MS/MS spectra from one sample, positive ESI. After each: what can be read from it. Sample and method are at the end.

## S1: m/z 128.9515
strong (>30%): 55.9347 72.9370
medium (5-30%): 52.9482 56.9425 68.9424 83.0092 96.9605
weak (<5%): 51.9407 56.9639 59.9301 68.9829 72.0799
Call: Reads as inorganic or metal-containing ion.

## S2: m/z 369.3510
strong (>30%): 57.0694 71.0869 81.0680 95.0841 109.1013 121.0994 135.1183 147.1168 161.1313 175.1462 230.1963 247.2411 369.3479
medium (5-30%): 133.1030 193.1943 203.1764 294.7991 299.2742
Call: Fragments with one fitting formula: 161.1313 C12H17+, 147.1168 C11H15+, 109.1013 C8H13+, 57.0694 C4H9+.

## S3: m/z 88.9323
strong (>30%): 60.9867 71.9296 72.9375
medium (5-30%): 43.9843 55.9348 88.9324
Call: Reads as inorganic or metal-containing ion.

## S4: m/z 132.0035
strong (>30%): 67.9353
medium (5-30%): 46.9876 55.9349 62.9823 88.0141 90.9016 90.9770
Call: Reads as inorganic or metal-containing ion.

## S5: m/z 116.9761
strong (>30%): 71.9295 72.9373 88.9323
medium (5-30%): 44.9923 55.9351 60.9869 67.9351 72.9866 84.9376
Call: Reads as inorganic or metal-containing ion.

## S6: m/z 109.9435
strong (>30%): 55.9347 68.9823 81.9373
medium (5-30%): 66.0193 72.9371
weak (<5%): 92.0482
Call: Reads as inorganic or metal-containing ion.

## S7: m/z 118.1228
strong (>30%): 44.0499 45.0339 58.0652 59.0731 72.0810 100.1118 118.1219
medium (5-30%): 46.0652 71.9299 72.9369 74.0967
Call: Fragment formulas: 72.0810 C4H10N+, 58.0652 C3H8N+, 44.0499 C2H6N+. Likely N,N-Diethylethanolamine, CCN(CC)CCO (C6H15NO, [M+H]+). Likely class: Organonitrogen compounds.
Structure candidates for C6H15NO [M+H]+, most likely first: N,N-Diethylethanolamine, CCN(CC)CCO, p=0.79; other, p=0.21

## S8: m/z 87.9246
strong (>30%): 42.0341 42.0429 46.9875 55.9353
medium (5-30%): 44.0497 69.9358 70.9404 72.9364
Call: Reads as inorganic or metal-containing ion.

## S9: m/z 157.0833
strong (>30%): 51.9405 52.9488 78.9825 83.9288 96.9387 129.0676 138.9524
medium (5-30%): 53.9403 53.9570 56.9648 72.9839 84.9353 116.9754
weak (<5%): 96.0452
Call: Reads as inorganic or metal-containing ion.

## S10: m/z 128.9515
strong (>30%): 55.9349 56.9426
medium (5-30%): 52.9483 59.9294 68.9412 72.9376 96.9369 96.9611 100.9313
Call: Reads as inorganic or metal-containing ion.

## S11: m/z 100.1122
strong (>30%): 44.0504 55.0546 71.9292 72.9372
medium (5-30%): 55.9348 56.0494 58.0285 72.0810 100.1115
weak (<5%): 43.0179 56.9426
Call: Ion C6H14N+, likely [M+H]+ of C6H13N; structure open. Much of the strong signal is not assigned to this ion.

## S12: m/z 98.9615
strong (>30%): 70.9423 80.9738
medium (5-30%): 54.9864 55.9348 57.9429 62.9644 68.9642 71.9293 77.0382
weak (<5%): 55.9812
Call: Reads as inorganic or metal-containing ion.

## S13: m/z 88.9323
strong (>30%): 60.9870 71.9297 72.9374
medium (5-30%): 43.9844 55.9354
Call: Reads as inorganic or metal-containing ion.

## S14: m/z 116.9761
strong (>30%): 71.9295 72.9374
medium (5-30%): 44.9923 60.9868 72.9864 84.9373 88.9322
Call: Reads as inorganic or metal-containing ion.

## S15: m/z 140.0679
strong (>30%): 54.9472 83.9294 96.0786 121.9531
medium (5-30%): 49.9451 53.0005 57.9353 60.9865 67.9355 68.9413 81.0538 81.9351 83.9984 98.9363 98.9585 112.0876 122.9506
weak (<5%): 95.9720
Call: Tentative composition C5H11NNaO2+. This spectrum alone may not be enough to confirm it. Much of the strong signal is not assigned to this ion.

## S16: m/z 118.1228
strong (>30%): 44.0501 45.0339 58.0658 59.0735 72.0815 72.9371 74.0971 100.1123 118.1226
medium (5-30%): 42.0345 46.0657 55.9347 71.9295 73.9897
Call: Likely N,N-Diethylethanolamine, CCN(CC)CCO (C6H15NO, [M+H]+).
Structure candidates for C6H15NO [M+H]+, most likely first: N,N-Diethylethanolamine, CCN(CC)CCO, p=0.79; other, p=0.21

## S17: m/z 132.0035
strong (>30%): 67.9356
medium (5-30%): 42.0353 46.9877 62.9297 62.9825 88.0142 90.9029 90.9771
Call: Reads as inorganic or metal-containing ion.

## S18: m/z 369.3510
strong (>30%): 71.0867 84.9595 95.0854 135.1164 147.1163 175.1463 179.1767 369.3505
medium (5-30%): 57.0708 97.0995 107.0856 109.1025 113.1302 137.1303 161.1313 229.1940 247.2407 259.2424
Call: Tentative formulas, best first: C27H45+ 0.48. Fragments with one fitting formula: 161.1313 C12H17+, 147.1163 C11H15+, 135.1164 C10H15+, 107.0856 C8H11+, 95.0854 C7H11+.

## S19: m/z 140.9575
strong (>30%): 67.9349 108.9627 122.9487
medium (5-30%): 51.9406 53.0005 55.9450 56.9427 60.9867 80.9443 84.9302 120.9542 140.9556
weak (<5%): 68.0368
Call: Reads as inorganic or metal-containing ion.

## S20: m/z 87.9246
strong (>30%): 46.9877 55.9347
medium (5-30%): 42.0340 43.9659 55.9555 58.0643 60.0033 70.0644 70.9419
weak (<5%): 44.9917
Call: Reads as inorganic or metal-containing ion.

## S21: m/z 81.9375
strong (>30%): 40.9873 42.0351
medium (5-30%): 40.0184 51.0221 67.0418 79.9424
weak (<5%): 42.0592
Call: Unknown.

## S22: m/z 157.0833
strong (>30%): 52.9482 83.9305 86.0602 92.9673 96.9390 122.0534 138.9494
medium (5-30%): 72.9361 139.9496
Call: Reads as inorganic or metal-containing ion.

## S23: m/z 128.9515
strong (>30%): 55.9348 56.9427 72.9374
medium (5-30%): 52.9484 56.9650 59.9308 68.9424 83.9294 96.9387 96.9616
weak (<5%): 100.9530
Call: Reads as inorganic or metal-containing ion.

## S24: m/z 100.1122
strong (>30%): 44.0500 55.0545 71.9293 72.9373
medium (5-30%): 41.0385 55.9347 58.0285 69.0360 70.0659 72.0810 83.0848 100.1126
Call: Peaks explained: 72.0810 C4H10N+, 55.0545 C4H7+, 44.0500 C2H6N+. Ion C6H14N+, likely [M+H]+ of C6H13N; structure open. Much of the strong signal is not assigned to this ion.

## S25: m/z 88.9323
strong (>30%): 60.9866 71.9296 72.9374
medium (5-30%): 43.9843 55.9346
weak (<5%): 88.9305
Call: Reads as inorganic or metal-containing ion.

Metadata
Organism: Homo sapiens
Acquired on: 6545 Q-TOF LC/MS
Study: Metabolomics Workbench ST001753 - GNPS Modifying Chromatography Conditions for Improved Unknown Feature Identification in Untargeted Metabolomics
